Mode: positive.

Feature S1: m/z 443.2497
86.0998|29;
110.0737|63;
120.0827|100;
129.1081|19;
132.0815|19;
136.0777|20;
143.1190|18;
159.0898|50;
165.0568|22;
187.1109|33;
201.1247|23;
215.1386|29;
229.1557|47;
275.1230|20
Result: Low-mass fragments fit 143.1190 C7H15N2O+, 132.0815 C9H10N+. Retention 196 s.

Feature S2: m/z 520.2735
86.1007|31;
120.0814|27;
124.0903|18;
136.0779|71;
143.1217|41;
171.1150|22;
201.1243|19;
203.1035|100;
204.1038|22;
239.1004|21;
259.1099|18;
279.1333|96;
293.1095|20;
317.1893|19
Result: Best ion formula, uncertain: C25H38N5O7+. This scan alone may not settle the call. (p = 0.65). Retention 198 s.
Assigned peaks: m/z 293.1095 C9H17N4O7+; m/z 259.1099 C14H15N2O3+; m/z 204.1038 C12H14NO2+; m/z 203.1035 C8H15N2O4+; m/z 201.1243 C9H17N2O3+; m/z 120.0814 C8H10N+

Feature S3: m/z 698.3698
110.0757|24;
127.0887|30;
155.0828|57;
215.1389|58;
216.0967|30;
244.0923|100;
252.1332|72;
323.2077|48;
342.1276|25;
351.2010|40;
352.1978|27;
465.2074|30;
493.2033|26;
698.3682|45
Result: Best ion formula, uncertain: C31H52N7O11+. This scan alone may not settle the call. (p = 0.74). Retention 199 s.
Assigned peaks: m/z 698.3682 C31H52N7O11+ precursor; m/z 493.2033 C21H29N6O8+; m/z 216.0967 C6H12N6O3+•; m/z 215.1389 C10H19N2O3+; m/z 155.0828 C7H11N2O2+

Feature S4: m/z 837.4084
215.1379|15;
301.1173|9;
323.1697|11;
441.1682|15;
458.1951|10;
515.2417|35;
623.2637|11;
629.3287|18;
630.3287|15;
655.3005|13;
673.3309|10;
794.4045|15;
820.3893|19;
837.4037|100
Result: Losses from the precursor: NH3 to 820.3893, HNCO to 794.4045. Retention 199 s.

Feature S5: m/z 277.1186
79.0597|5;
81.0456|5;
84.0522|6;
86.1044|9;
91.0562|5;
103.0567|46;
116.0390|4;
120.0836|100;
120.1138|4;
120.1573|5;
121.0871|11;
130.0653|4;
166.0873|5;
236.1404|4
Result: Ion C14H17N2O4+, likely [M+H]+ of C14H16N2O4; structure open. Some main peaks are unassigned, so the spectrum may be mixed. Retention 201 s.

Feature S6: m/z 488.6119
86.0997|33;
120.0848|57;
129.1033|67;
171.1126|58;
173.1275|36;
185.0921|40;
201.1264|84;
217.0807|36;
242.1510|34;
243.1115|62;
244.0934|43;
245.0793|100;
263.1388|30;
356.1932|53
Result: Low-mass fragments fit 129.1033 C6H13N2O+. Retention 202 s.

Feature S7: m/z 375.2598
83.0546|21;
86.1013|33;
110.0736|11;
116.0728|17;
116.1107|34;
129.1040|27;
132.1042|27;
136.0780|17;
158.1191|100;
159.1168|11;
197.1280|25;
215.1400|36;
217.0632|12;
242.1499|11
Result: Low-mass fragments fit 159.1168 C12H15+, 158.1191 C8H16NO2+. Retention 203 s.

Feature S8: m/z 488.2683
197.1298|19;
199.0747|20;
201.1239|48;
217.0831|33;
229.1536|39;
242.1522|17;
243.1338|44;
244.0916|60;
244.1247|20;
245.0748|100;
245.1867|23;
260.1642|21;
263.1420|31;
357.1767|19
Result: Ion C21H38N5O8+, likely [M+H]+ of C21H37N5O8; structure open. (p = 0.85). Retention 203 s.
Assigned peaks: m/z 357.1767 C15H25N4O6+; m/z 260.1642 C16H22NO2+; m/z 245.1867 C12H25N2O3+; m/z 245.0748 C4H13N4O8+; m/z 244.1247 C5H18N5O6+; m/z 243.1338 C11H19N2O4+; m/z 217.0831 C8H13N2O5+; m/z 201.1239 C9H17N2O3+; m/z 197.1298 C10H17N2O2+

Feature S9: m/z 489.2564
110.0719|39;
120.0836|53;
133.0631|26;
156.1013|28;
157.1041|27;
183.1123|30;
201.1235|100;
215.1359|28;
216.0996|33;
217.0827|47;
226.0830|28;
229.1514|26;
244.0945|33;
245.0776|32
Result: Unknown. Retention 204 s.

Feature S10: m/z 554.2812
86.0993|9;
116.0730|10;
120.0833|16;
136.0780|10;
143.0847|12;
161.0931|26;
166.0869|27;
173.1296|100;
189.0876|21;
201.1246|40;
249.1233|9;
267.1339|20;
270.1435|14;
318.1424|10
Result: Ion C25H40N5O9+, likely [M+H]+ of C25H39N5O9; structure open. (p = 0.85). Retention 207 s.
Assigned peaks: m/z 318.1424 C11H20N5O6+; m/z 267.1339 C13H19N2O4+; m/z 249.1233 C13H17N2O3+; m/z 201.1246 C9H17N2O3+; m/z 189.0876 C7H13N2O4+; m/z 173.1296 C8H17N2O2+; m/z 166.0869 C9H12NO2+; m/z 161.0931 C6H13N2O3+; m/z 143.0847 C11H11+
Ranked candidates for C25H39N5O9 [M+H]+: CC(C)CC(NC(=O)C(N)CO)C(=O)NC(CO)C(=O)NC(C(=O)NC(Cc1ccccc1)C(=O)O)C(C)O (in silico): 0.07; CCC(C)C(NC(=O)C(N)CO)C(=O)NC(CO)C(=O)NC(C(=O)NC(Cc1ccccc1)C(=O)O)C(C)O (in silico): 0.04; other: 0.89

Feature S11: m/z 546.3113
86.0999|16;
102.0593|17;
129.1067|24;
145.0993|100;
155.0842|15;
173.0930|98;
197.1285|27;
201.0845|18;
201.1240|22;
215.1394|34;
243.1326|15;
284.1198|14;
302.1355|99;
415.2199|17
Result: Best ion formula, uncertain: C24H44N5O9+. (p = 0.65). Retention 207 s.
Assigned peaks: m/z 415.2199 C18H31N4O7+; m/z 302.1355 C12H20N3O6+; m/z 243.1326 C9H17N5O3+•; m/z 215.1394 C10H19N2O3+; m/z 201.1240 C9H17N2O3+; m/z 197.1285 C10H17N2O2+; m/z 173.0930 C7H13N2O3+

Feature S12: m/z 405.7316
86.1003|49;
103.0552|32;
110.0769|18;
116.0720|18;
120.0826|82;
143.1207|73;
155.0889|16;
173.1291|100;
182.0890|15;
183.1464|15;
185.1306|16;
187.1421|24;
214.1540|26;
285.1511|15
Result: Low-mass fragments fit 116.0720 C5H10NO2+, 103.0552 C8H7+. Retention 207 s.

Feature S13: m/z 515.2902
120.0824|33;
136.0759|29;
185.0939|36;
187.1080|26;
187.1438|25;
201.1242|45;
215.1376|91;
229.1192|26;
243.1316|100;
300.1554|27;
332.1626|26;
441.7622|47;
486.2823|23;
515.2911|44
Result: Unassigned. Retention 209 s.

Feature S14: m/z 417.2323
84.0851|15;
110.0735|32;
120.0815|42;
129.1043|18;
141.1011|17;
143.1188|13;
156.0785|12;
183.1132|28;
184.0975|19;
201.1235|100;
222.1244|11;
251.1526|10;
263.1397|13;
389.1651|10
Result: Low-mass fragments fit 143.1188 C7H15N2O+, 120.0815 C8H10N+. Retention 213 s.

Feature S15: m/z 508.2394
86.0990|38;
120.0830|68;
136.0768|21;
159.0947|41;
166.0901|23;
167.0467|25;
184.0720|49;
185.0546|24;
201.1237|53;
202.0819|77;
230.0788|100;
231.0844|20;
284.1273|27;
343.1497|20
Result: Low-mass fragments fit 136.0768 C8H10NO+. Retention 213 s.

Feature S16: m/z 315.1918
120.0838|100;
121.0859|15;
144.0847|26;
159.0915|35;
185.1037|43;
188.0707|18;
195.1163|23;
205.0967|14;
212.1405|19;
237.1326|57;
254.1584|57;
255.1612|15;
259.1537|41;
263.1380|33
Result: No confident match or formula. Retention 214 s.

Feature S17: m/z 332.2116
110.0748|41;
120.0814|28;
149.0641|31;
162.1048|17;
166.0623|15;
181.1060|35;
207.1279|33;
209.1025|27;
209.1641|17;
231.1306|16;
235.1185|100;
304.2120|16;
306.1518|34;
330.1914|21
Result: Low-mass fragments fit 120.0814 C8H10N+. Retention 214 s.

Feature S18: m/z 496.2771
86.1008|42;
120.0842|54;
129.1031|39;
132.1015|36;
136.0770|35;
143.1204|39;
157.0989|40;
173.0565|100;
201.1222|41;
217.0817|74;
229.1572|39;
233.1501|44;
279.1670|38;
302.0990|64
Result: Low-mass fragments fit 136.0770 C8H10NO+, 129.1031 C6H13N2O+. Retention 215 s.

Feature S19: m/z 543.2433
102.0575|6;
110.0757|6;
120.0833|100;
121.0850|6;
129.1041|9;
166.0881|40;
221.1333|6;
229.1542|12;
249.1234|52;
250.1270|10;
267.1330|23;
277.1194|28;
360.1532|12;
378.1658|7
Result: Ion C27H35N4O8+, likely [M+H]+ of C27H34N4O8; structure open. Some main peaks are unassigned, so the spectrum may be mixed. Retention 217 s.

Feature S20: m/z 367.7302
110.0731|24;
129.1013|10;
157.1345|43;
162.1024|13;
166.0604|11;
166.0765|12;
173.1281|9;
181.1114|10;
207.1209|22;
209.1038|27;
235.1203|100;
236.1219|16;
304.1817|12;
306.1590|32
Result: Low-mass fragments fit 162.1024 C9H12N3+, 157.1345 C8H17N2O+. Retention 218 s.

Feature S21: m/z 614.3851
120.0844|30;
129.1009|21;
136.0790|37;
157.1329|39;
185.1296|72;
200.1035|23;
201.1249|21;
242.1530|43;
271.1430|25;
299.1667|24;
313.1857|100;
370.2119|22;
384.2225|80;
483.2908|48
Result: Ion C28H52N7O8+, likely [M+H]+ of C28H51N7O8; structure open. Likely class: Carboxylic acids and derivatives. This scan alone may not settle the call. (p = 0.84). Retention 218 s.
Assigned peaks: m/z 483.2908 C22H39N6O6+; m/z 370.2119 C16H28N5O5+; m/z 201.1249 C9H17N2O3+; m/z 200.1035 C8H14N3O3+; m/z 185.1296 C9H17N2O2+

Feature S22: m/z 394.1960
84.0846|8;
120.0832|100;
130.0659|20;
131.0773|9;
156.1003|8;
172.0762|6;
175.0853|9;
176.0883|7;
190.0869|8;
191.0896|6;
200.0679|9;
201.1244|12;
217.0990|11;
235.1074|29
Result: Best ion formula, uncertain: C19H28N3O6+. Some main peaks are unassigned, so the spectrum may be mixed. Retention 221 s.

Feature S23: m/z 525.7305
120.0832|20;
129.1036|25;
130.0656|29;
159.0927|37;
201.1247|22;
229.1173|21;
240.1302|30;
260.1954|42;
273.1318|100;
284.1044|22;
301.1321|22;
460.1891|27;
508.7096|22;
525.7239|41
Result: Low-mass fragments fit 130.0656 C9H8N+, 129.1036 C6H13N2O+. Retention 222 s.

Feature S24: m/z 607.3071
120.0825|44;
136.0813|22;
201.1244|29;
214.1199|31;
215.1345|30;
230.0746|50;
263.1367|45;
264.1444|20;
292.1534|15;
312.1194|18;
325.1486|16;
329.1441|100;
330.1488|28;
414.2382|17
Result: Best ion formula, uncertain: C28H43N6O9+. (p = 0.62). Retention 223 s.
Assigned peaks: m/z 312.1194 C13H18N3O6+; m/z 263.1367 C9H19N4O5+; m/z 214.1199 C9H16N3O3+; m/z 201.1244 C9H17N2O3+

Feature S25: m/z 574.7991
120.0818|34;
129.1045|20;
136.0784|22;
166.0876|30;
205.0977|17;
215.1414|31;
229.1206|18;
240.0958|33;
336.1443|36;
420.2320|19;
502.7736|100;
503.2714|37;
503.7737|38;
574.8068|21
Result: Low-mass fragments fit 120.0818 C8H10N+. Retention 223 s.

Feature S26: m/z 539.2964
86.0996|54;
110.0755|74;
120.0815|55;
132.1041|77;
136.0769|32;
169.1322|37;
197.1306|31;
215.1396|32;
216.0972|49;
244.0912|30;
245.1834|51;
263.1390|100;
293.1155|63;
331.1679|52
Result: Low-mass fragments fit 136.0769 C8H10NO+, 120.0815 C8H10N+. Retention 225 s.

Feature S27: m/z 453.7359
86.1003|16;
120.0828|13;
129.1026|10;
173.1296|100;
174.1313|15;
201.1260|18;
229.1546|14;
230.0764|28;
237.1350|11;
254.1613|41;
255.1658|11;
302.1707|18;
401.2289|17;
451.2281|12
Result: No confident match or formula. Retention 228 s.

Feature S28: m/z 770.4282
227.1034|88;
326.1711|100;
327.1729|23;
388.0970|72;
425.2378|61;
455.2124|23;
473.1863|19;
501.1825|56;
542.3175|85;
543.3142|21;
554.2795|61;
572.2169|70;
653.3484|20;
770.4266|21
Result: Ion C35H60N7O12+, likely [M+H]+ of C35H59N7O12; structure open. (p = 0.87). Retention 230 s.
Assigned peaks: m/z 770.4266 C35H60N7O12+ precursor; m/z 653.3484 C30H49N6O10+; m/z 501.1825 C20H29N4O11+

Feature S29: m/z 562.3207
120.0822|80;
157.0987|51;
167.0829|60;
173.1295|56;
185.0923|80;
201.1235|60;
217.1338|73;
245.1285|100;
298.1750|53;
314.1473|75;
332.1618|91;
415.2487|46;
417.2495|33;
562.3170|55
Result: Low-mass fragments fit 120.0822 C8H10N+. Retention 234 s.

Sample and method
Organism: Homo sapiens
MS platform: maXis
Method: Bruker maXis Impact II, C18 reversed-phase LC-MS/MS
Clinical group: cystic fibrosis
Extract: ethyl acetate and methanol
Material: sputum
Title: Longitudinal CF Sputum Samples
MassIVE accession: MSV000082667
